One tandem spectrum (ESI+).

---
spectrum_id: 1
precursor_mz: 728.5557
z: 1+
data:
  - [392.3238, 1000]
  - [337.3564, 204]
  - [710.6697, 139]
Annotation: Ion formula C41H79NO7P+; adduct and structure open. This scan alone may not settle the call. RT 1327 s.

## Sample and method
Organism or sample type: Homo sapiens
MS platform: LTQ Velos ETD
Study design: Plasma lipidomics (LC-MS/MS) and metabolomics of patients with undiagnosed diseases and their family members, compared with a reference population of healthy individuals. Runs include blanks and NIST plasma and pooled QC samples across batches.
Sample: material: blood plasma; method: LC-MS/MS lipidomics, positive mode
Study: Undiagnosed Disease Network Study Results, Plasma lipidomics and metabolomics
